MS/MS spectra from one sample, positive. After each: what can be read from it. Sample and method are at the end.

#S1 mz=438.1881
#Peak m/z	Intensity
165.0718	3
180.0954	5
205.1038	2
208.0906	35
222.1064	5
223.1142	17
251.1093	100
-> Tentative formulas, best first: C21H32N3O3S2+, score 0.09. RT 438 s.

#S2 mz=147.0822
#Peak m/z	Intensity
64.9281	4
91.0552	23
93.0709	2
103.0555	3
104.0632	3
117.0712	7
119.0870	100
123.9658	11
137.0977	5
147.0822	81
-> Mass differences fit CO to 119.0870. Tentative formulas, best first: C10H11O+, score 0.58. Under C10H11O+: fragment formulas: 119.0870 C9H11+, 117.0712 C9H9+, 91.0552 C7H7+. RT 437 s.

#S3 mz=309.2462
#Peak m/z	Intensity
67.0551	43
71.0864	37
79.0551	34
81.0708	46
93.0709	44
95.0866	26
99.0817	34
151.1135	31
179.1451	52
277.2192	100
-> Composition C19H33O3+; not identified further. Class: Fatty Acyls. RT 501 s.
Peak formulas, by exact mass: m/z 67.0551 C5H7+ | m/z 71.0864 C5H11+ | m/z 79.0551 C6H7+ | m/z 81.0708 C6H9+ | m/z 93.0709 C7H9+ | m/z 95.0866 C7H11+ | m/z 99.0817 C6H11O+

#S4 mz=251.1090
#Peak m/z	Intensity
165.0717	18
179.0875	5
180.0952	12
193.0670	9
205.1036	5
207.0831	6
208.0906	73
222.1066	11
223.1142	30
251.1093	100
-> Mass differences fit CO to 223.1142. Tentative formulas, best first: C14H19O2S+, score 0.20; C12H20NaO2S+, score 0.09. RT 439 s.

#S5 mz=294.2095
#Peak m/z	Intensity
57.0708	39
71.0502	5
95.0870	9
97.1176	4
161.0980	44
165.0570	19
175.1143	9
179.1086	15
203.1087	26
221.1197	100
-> Tentative composition C17H28NO3+. This scan alone may not settle the call. Much of the strong signal is not assigned to this ion. RT 448 s.

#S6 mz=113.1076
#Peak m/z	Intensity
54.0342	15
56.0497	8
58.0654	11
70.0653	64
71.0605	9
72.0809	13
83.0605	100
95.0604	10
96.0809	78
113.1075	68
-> C6H13N2+; most likely C6H12N2 as [M+H]+. No structure assigned. RT 583 s.
Peak formulas, by exact mass: m/z 54.0342 C3H4N+ (loss of C3H9N) | m/z 56.0497 C3H6N+ (loss of C3H7N) | m/z 58.0654 C3H8N+ (loss of C3H5N) | m/z 70.0653 C4H8N+ (loss of C2H5N) | m/z 71.0605 C3H7N2+ (loss of C3H6) | m/z 72.0809 C4H10N+ (loss of C2H3N) | m/z 83.0605 C4H7N2+ (loss of C2H6) | m/z 96.0809 C6H10N+ (loss of NH3) | m/z 113.1075 C6H13N2+ precursor

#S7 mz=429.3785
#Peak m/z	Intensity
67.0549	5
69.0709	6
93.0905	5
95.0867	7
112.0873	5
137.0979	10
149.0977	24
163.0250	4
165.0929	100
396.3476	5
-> Small ions: 95.0867 C7H11+, 69.0709 C5H9+, 67.0549 C5H7+. RT 496 s.

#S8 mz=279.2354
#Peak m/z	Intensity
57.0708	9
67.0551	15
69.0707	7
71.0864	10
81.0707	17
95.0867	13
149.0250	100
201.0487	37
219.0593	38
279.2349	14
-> Tentative composition C18H31O2+. This scan alone may not settle the call. Much of the strong signal is not assigned to this ion. RT 474 s.

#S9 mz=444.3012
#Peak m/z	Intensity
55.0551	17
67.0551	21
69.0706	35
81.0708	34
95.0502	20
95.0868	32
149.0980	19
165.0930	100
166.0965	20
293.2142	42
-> Small ions: 95.0868 C7H11+, 81.0708 C6H9+, 69.0706 C5H9+, 67.0551 C5H7+, 55.0551 C4H7+. RT 455 s.

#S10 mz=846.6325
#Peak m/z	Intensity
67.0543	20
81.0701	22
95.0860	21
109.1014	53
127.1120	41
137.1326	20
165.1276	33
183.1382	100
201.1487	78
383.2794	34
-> Small ions: 137.1326 C10H17+, 109.1014 C8H13+, 95.0860 C7H11+, 81.0701 C6H9+. RT 547 s.

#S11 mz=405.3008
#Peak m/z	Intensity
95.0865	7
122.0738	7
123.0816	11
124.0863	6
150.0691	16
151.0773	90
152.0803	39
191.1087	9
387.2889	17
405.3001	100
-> Tentative composition C25H41O4+. This scan alone may not settle the call. RT 494 s.

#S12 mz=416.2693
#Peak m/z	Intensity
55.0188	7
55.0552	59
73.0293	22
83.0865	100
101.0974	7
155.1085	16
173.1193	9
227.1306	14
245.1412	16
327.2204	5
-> C21H38NO7+; most likely C21H34O7 as [M+NH4]+. No structure assigned. RT 458 s.
Peak formulas, by exact mass: m/z 55.0188 C3H3O+ | m/z 55.0552 C4H7+ | m/z 73.0293 C3H5O2+ | m/z 83.0865 C6H11+ | m/z 101.0974 C6H13O+

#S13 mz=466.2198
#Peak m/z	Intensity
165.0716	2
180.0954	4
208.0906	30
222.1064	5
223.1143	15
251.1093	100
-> Tentative formulas, best first: C20H37NO9P+, score 0.15. RT 439 s.

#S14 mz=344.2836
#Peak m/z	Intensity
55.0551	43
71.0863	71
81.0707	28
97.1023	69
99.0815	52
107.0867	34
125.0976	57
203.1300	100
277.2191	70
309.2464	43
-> C19H38NO4+; most likely C19H34O4 as [M+NH4]+. No structure assigned. Class: Fatty Acyls. RT 438 s.
Peak formulas, by exact mass: m/z 55.0551 C4H7+ | m/z 71.0863 C5H11+ | m/z 81.0707 C6H9+ | m/z 97.1023 C7H13+ | m/z 99.0815 C6H11O+ | m/z 107.0867 C8H11+ | m/z 125.0976 C8H13O+ | m/z 277.2191 C18H29O2+ (loss of CH9NO2)

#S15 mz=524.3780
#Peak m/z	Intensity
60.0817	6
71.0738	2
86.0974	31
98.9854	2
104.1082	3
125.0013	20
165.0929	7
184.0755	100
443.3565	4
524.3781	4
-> Composition C26H55NO7P+; not identified further. This scan alone may not settle the call. RT 490 s.
Peak formulas, by exact mass: m/z 60.0817 C3H10N+ | m/z 86.0974 C5H12N+ | m/z 125.0013 C2H6O4P+ | m/z 184.0755 C12H10NO+

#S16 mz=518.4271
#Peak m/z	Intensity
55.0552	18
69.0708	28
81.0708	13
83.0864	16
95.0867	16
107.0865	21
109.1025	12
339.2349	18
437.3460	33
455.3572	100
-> Small ions: 109.1025 C8H13+, 107.0865 C8H11+, 95.0867 C7H11+, 83.0864 C6H11+, 81.0708 C6H9+, 69.0708 C5H9+, 55.0552 C4H7+. RT 499 s.

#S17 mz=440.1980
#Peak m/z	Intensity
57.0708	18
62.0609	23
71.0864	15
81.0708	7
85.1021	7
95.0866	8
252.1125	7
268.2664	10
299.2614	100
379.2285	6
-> Small ions: 95.0866 C7H11+, 85.1021 C6H13+, 81.0708 C6H9+, 71.0864 C5H11+, 62.0609 C2H8NO+, 57.0708 C4H9+. RT 436 s.

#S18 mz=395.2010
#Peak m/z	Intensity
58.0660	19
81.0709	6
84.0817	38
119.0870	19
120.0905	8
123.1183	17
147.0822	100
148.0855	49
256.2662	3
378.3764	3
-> Tentative composition C23H27N2O4+. RT 437 s.
Peak formulas, by exact mass: m/z 58.0660 C3H8N+ | m/z 81.0709 C6H9+ | m/z 84.0817 C5H10N+ | m/z 119.0870 C9H11+ | m/z 123.1183 C9H15+

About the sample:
Organism: Mus musculus
Acquired on: Q Exactive
Dataset: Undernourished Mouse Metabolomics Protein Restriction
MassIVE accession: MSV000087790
